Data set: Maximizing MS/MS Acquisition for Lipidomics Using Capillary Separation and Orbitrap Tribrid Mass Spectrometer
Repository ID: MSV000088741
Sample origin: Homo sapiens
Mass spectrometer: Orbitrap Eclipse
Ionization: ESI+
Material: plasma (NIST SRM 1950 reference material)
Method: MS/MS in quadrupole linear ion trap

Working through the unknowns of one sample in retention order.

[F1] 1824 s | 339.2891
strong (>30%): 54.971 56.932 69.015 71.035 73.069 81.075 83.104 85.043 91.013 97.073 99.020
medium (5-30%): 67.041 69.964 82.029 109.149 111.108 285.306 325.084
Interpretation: Composition C21H39O3+; not identified further. A better scan would help confirm this. Some main peaks are unassigned, so the spectrum may be mixed.

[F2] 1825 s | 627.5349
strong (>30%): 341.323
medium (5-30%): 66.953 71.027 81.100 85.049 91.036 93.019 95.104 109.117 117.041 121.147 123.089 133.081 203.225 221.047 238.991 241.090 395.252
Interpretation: Best ion formula, uncertain: C41H71O4+.

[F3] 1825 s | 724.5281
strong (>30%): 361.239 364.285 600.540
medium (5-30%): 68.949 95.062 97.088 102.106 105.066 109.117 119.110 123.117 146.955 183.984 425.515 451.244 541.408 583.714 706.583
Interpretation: No annotation.

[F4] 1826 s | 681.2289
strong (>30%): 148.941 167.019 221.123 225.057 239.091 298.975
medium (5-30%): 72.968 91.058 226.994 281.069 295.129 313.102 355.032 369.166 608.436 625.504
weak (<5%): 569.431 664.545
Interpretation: Likely siloxane background ion. A better scan would help confirm this.

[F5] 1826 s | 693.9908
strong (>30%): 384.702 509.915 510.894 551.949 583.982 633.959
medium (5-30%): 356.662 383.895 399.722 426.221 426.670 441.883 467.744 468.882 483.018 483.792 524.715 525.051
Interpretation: Likely inorganic or metal-containing ion.

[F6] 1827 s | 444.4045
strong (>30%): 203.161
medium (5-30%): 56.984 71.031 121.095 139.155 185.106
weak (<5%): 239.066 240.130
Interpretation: Best ion formula, uncertain: C26H54NO4+. A better scan would help confirm this. Some main peaks are unassigned, so the spectrum may be mixed.

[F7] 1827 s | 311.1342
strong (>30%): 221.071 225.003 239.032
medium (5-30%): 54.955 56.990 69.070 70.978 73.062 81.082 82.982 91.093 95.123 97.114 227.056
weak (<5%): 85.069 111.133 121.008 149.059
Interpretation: Likely siloxane background ion. A better scan would help confirm this.

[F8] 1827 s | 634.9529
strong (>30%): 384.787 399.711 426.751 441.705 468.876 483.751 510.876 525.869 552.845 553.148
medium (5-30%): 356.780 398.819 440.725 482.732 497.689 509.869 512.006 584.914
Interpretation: Likely inorganic or metal-containing ion.

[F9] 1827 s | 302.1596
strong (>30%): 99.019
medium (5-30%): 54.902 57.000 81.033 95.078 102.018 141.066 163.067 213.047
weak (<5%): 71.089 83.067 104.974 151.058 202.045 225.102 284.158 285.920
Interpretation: Best ion formula, uncertain: C14H24NO6+. A better scan would help confirm this. Some main peaks are unassigned, so the spectrum may be mixed.

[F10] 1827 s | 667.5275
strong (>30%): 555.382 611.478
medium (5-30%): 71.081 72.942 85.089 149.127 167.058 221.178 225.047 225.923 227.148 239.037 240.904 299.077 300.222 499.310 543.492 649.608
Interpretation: Best ion formula, uncertain: C41H72NaO5+. This ion alone may not settle the call. Some main peaks are unassigned, so the spectrum may be mixed.

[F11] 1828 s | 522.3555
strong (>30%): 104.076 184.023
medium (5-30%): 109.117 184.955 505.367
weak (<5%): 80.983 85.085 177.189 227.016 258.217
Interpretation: Best ion formula, uncertain: C26H53NO7P+.

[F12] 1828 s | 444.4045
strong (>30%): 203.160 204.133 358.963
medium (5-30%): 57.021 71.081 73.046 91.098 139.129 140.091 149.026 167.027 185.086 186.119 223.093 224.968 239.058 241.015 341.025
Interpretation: Best ion formula, uncertain: C26H54NO4+. Some main peaks are unassigned, so the spectrum may be mixed.

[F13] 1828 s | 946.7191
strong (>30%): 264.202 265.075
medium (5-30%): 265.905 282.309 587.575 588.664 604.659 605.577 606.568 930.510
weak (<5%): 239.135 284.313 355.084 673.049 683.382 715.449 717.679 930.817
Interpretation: Composition C52H100NO13+; not identified further. A better scan would help confirm this. Some main peaks are unassigned, so the spectrum may be mixed.

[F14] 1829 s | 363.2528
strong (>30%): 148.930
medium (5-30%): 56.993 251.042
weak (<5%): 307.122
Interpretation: Best ion formula, uncertain: C22H35O4+. Some main peaks are unassigned, so the spectrum may be mixed.

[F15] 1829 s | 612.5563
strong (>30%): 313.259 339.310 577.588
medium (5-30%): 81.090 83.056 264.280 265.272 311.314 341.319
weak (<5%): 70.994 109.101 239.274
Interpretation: Best ion formula, uncertain: C37H74NO5+.

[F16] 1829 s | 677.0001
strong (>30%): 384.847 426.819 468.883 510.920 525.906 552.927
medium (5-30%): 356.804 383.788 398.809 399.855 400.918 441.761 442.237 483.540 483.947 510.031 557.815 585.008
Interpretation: Likely inorganic or metal-containing ion.

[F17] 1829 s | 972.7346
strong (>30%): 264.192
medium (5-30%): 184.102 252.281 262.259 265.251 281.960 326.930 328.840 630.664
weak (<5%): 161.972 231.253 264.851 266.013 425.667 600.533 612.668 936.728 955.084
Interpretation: Composition C54H102NO13+; not identified further. Class: Sphingolipids. A better scan would help confirm this.
Peak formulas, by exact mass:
  265.251: C18H33O+
  600.533: C39H70NO3+

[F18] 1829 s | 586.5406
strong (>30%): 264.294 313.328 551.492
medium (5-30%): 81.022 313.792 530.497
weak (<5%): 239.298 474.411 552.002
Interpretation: Composition C35H72NO5+; not identified further. A better scan would help confirm this. Some main peaks are unassigned, so the spectrum may be mixed.

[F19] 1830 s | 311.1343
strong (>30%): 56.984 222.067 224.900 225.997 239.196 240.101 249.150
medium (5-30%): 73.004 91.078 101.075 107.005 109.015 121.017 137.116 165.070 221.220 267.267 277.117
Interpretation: Likely siloxane background ion. A better scan would help confirm this.

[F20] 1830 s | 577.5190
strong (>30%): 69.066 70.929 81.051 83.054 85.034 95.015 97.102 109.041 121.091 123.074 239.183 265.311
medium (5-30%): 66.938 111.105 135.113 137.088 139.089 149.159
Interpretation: Best ion formula, uncertain: C37H69O4+.

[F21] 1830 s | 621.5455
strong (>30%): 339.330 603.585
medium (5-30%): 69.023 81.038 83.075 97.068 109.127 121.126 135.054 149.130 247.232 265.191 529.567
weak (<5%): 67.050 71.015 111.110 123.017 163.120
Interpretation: Composition C39H73O5+; not identified further. A better scan would help confirm this. Some main peaks are unassigned, so the spectrum may be mixed.

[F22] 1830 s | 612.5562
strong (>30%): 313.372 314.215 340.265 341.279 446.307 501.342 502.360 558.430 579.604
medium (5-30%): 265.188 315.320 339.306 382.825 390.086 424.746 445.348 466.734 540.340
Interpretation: Best ion formula, uncertain: C37H74NO5+. Some main peaks are unassigned, so the spectrum may be mixed.

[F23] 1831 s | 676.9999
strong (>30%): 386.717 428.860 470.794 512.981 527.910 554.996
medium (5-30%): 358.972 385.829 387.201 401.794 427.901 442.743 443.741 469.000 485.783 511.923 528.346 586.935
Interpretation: Likely inorganic or metal-containing ion.

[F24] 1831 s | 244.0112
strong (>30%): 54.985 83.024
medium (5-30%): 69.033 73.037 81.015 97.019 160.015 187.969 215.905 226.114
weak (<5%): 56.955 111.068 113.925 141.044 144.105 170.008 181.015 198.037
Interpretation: No annotation.

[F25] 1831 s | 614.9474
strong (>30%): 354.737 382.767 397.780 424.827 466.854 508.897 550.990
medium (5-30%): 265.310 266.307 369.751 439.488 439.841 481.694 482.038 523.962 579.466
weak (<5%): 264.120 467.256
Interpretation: Likely inorganic or metal-containing ion.
